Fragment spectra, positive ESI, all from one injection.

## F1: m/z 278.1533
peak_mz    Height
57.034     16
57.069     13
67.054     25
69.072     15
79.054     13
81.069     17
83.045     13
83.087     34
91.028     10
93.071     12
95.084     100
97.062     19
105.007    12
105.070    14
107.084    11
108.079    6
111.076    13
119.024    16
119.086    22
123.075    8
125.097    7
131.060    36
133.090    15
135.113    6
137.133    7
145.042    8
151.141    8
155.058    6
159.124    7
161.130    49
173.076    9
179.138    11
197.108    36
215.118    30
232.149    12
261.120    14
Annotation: Fragments with one fitting formula: 119.086 C9H11+, 105.070 C8H9+, 81.069 C6H9+, 79.054 C6H7+, 67.054 C5H7+, 57.069 C4H9+, 57.034 C3H5O+. No confident formula. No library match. RT 21.9 min.

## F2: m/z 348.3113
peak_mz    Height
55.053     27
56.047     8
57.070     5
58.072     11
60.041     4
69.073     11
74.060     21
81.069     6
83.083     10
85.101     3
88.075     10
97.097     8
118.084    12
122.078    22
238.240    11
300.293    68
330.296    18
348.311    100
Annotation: Tentative composition C19H42NO4+. RT 21.9 min.

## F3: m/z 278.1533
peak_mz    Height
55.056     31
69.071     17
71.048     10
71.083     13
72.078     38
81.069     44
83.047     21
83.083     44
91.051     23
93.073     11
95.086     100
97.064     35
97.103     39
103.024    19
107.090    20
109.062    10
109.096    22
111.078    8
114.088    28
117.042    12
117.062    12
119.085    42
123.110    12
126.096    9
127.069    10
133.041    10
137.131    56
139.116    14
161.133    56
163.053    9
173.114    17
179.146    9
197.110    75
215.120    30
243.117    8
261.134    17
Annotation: Fragments with one fitting formula: 161.133 C12H17+, 119.085 C9H11+, 95.086 C7H11+, 81.069 C6H9+. No confident formula. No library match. RT 22.0 min.

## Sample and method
Instrument: 6530A Q-TOF LC/MS
Study design: Untargeted metabolomics of Vibrio cholerae grown as planktonic cells or biofilm and exposed to a sublethal dose of silver nanoparticles or left unexposed. The design has four groups (growth mode by AgNP exposure) to test whether the metabolic response depends on growth mode.
Sample metadata: run type: pooled QC
Study: Vibrio cholerae in planktonic and biofilm growth modes exposed to Ag nanoparticles
Keywords: vibrio cholerae, silver nanoparticles, planktonic, biofilm
